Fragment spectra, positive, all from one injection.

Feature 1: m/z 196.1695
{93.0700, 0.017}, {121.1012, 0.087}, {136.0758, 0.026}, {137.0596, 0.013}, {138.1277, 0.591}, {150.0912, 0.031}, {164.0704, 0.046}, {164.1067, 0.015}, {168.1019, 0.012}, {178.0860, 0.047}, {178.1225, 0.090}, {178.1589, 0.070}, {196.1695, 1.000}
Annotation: By mass alone: 138.1277 C9H16N+, 121.1012 C9H13+. No formula scored well. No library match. Retention 135 s.

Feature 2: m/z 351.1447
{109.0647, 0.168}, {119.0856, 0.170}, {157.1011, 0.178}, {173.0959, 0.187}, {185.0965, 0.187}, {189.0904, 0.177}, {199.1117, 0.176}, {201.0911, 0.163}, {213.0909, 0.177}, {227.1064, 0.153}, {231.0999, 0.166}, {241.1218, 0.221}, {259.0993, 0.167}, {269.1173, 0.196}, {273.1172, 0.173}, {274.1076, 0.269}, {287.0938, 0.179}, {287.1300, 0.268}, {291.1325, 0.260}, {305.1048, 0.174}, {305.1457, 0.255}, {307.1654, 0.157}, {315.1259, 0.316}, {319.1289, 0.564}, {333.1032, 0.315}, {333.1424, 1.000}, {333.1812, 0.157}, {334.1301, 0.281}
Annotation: By mass alone: 157.1011 C12H13+, 119.0856 C9H11+, 109.0647 C7H9O+. No formula scored well. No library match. Retention 211 s.

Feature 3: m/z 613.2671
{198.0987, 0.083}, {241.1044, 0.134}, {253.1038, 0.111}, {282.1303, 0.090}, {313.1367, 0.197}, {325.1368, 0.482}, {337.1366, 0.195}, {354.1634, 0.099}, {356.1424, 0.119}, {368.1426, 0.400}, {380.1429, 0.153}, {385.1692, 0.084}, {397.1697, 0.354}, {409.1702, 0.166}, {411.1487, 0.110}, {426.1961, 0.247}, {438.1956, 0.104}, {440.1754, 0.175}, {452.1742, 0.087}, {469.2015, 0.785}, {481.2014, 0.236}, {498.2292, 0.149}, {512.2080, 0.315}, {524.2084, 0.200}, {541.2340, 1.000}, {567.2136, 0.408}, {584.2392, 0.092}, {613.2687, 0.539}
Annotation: No formula scored well. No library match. Retention 221 s.

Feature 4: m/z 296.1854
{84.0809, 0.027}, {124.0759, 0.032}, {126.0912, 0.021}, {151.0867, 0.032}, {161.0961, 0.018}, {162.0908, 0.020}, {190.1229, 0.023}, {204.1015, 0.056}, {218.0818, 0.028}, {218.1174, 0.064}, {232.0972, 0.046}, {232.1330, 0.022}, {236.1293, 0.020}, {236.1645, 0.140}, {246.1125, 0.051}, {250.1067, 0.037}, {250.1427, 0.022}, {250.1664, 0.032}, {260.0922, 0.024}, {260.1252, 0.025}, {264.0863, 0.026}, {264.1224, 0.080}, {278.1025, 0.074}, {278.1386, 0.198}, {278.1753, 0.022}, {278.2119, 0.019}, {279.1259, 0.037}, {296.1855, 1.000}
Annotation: By mass alone: 126.0912 C7H12NO+, 124.0759 C7H10NO+, 84.0809 C5H10N+. No formula scored well. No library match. Retention 233 s.

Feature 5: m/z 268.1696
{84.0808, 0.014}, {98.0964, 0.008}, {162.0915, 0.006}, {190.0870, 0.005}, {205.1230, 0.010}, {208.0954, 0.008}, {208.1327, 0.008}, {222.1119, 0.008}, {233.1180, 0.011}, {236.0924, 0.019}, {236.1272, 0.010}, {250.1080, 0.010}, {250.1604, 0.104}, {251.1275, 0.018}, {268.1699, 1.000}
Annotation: By mass alone: 98.0964 C6H12N+, 84.0808 C5H10N+. No formula scored well. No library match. Retention 315 s.

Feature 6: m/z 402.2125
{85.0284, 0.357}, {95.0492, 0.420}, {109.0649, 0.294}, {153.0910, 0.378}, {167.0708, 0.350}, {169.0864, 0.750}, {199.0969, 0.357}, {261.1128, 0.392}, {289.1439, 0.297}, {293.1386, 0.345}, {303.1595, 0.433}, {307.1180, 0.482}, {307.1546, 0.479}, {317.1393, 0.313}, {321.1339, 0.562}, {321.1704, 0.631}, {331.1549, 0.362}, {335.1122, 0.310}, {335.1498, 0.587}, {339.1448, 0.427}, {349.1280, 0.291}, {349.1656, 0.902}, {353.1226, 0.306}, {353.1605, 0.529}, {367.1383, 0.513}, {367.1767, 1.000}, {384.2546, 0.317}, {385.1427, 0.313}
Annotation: By mass alone: 169.0864 C9H13O3+, 167.0708 C9H11O3+, 153.0910 C9H13O2+, 109.0649 C7H9O+, 95.0492 C6H7O+, 85.0284 C4H5O2+. No formula scored well. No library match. Retention 365 s.

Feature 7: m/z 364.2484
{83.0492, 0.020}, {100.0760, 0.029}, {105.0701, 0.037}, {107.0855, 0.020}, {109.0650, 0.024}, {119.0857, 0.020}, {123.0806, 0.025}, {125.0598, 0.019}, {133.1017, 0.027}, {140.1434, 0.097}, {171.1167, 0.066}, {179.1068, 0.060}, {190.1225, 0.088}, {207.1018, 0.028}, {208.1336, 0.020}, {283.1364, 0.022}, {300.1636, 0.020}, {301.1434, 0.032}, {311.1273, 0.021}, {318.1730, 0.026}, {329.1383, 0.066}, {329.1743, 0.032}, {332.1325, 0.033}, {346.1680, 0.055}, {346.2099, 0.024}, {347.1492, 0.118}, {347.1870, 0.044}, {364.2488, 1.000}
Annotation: By mass alone: 171.1167 C13H15+, 140.1434 C9H18N+, 133.1017 C10H13+, 125.0598 C7H9O2+, 123.0806 C8H11O+, 119.0857 C9H11+, 109.0650 C7H9O+, 107.0855 C8H11+, 105.0701 C8H9+, 100.0760 C5H10NO+, 83.0492 C5H7O+. No formula scored well. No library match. Retention 366 s.

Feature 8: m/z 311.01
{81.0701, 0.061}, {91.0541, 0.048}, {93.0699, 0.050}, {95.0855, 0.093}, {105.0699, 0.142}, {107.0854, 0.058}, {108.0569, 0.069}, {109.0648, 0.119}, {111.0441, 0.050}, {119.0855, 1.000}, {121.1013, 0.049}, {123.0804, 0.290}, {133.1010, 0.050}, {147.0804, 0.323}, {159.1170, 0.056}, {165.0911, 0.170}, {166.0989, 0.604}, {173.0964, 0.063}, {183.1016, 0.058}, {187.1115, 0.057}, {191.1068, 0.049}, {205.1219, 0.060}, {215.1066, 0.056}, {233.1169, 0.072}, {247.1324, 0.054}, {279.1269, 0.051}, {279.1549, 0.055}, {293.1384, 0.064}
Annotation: By mass alone: 109.0648 C7H9O+, 107.0854 C8H11+, 105.0699 C8H9+, 95.0855 C7H11+, 93.0699 C7H9+, 81.0701 C6H9+. No formula scored well. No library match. Retention 414 s.

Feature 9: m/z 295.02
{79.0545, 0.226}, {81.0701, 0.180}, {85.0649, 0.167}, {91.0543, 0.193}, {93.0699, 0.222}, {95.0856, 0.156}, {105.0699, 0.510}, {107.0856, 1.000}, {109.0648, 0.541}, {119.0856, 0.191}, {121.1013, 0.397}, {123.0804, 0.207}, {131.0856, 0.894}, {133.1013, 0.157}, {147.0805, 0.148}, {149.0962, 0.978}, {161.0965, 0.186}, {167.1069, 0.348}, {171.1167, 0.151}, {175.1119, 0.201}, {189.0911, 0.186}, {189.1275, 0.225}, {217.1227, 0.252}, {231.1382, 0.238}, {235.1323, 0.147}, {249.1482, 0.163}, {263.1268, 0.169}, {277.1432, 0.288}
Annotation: By mass alone: 109.0648 C7H9O+, 93.0699 C7H9+, 91.0543 C7H7+, 85.0649 C5H9O+, 81.0701 C6H9+, 79.0545 C6H7+. Often a marker: 91.0543 (benzyl or tropylium); isomers are possible. No formula scored well. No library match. Retention 427 s.

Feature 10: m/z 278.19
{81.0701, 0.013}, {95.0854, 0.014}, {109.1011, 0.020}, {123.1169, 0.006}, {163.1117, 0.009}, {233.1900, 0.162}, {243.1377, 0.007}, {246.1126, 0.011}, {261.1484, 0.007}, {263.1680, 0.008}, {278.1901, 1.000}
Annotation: By mass alone: 95.0854 C7H11+, 81.0701 C6H9+. No formula scored well. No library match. Retention 511 s.

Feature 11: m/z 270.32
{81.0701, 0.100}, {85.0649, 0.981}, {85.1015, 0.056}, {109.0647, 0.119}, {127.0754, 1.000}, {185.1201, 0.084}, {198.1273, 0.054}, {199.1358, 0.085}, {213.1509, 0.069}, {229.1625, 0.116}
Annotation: No formula scored well. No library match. Retention 568 s.

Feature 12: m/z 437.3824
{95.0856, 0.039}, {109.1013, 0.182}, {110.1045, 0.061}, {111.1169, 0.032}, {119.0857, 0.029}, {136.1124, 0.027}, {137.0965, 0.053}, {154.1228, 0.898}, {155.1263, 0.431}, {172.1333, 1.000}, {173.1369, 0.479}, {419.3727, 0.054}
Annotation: C27H50NO3+; most likely C27H49NO3 as [M+H]+. No structure assigned. The selected precursor is its M+1 isotope peak. Retention 685 s.

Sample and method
Source given for the study: environmental samples
Acquired on: Q Exactive
Preparation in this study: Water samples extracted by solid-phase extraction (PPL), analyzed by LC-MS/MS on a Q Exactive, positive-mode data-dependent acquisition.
Setting: coral reef, Moorea
Material: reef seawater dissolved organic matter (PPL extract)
Extract: solid-phase extraction (PPL)
Title: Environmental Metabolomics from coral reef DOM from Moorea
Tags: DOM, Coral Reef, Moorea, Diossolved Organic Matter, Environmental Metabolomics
